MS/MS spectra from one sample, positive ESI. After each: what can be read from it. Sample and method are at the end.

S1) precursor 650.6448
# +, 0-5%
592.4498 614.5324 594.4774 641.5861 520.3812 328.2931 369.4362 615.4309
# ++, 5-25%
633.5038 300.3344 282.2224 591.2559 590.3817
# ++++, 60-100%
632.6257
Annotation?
Best ion formula, uncertain: C42H84NO3+. Eluted at 25.2 min.

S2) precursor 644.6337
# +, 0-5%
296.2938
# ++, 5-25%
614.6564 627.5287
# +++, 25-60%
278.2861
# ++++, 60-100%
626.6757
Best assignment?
Ion formula C43H82NO2+; adduct and structure open. A better scan would help confirm this. Much of the strong signal is not assigned to this ion. Eluted at 24.8 min.

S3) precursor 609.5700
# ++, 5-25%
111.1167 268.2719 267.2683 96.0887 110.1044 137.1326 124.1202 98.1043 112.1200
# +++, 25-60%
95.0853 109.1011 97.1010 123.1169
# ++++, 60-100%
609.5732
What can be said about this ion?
By mass alone: 137.1326 C10H17+, 123.1169 C9H15+, 111.1167 C8H15+, 109.1011 C8H13+, 97.1010 C7H13+, 95.0853 C7H11+. Ranked ion formulas (unconfirmed): C41H73N2O+ 0.25. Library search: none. Eluted at 25.1 min.

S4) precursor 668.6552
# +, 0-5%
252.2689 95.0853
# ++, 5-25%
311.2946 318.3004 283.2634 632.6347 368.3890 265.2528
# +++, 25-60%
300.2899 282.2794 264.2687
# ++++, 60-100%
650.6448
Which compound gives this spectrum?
Probably Cer 42:0;O3, C42H85NO4, as [M+H]+. Estimated probability 0.71. Eluted at 24.8 min.
Annotated peaks: m/z 252.2689 C17H34N+; m/z 264.2687 C18H34N+; m/z 265.2528 C18H33O+; m/z 282.2794 C18H36NO+; m/z 283.2634 C18H35O2+; m/z 300.2899 C18H38NO2+; m/z 311.2946 C20H39O2+; m/z 318.3004 C18H40NO3+; m/z 368.3890 C24H50NO+; m/z 632.6347 C42H82NO2+ (2 H2O lost); m/z 650.6448 C42H84NO3+ (H2O lost)

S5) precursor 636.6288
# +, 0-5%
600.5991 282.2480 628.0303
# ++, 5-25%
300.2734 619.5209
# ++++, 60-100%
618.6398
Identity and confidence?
Best ion formula, uncertain: C41H82NO3+. A better scan would help confirm this. Much of the strong signal is not assigned to this ion. Eluted at 25.0 min.

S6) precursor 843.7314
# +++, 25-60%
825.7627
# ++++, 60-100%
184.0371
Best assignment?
Best ion formula, uncertain: C49H100N2O6P+. A better scan would help confirm this. Estimated probability 0.82. Eluted at 25.2 min.
Annotated peaks: m/z 184.0371 C4H11NO5P+

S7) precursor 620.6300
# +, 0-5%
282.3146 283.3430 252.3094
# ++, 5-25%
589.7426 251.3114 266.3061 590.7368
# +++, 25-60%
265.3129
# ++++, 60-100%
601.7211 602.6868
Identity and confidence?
Reads as inorganic or metal-containing ion. A better scan would help confirm this. Estimated probability 0.78. Eluted at 25.0 min.

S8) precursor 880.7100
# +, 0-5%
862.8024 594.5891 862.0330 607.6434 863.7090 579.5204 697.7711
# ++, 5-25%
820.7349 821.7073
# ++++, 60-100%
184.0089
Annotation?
Best ion formula, uncertain: C52H99NO7P+. A better scan would help confirm this. Eluted at 24.9 min.

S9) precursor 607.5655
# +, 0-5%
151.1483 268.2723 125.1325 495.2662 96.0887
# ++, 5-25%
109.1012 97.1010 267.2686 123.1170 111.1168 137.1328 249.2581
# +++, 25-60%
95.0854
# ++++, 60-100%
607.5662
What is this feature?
Ion formula C39H75O4+; adduct and structure open. Class: Glycerolipids. Estimated probability 1.00. Eluted at 25.0 min.
Annotated peaks: m/z 95.0854 C7H11+; m/z 97.1010 C7H13+; m/z 109.1012 C8H13+; m/z 111.1168 C8H15+; m/z 123.1170 C9H15+; m/z 125.1325 C9H17+; m/z 137.1328 C10H17+; m/z 151.1483 C11H19+; m/z 249.2581 C18H33+; m/z 267.2686 C18H35O+; m/z 607.5662 C39H75O4+ precursor

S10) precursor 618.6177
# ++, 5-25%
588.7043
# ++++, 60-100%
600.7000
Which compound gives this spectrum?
Reads as inorganic or metal-containing ion. A better scan would help confirm this. Estimated probability 0.78. Eluted at 24.9 min.

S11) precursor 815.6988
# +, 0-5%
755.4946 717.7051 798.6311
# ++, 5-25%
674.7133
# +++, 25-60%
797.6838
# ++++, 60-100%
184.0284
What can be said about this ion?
Likely formula C47H95N2O6P ([M+H]+, ion C47H96N2O6P+). A better scan would help confirm this. Estimated probability 0.93. Eluted at 24.9 min.
Annotated peaks: m/z 184.0284 C8H9O3P+•

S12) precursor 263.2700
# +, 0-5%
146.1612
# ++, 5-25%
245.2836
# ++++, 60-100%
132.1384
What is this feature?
Best ion formula, uncertain: C14H35N2O2+. A better scan would help confirm this. Estimated probability 0.73. Eluted at 24.7 min.
Annotated peaks: m/z 132.1384 C7H18NO+

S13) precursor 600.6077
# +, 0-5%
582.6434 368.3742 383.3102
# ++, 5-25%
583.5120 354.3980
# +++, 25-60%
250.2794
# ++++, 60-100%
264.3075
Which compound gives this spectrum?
Best ion formula, uncertain: C41H78NO+. A better scan would help confirm this. Much of the strong signal is not assigned to this ion. Eluted at 25.0 min.

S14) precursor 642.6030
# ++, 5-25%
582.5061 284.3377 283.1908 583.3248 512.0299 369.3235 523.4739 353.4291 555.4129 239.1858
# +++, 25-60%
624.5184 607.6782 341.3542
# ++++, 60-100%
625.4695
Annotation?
Best ion formula, uncertain: C39H80NO5+. Eluted at 25.1 min.

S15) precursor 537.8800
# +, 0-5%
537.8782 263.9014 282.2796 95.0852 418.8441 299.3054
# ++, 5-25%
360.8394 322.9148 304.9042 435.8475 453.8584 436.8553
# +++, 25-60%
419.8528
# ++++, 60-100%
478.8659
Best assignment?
Reads as inorganic or metal-containing ion. Estimated probability 0.80. Eluted at 25.3 min.

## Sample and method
Sample origin: Homo sapiens
Acquired on: LTQ Velos ETD
Sample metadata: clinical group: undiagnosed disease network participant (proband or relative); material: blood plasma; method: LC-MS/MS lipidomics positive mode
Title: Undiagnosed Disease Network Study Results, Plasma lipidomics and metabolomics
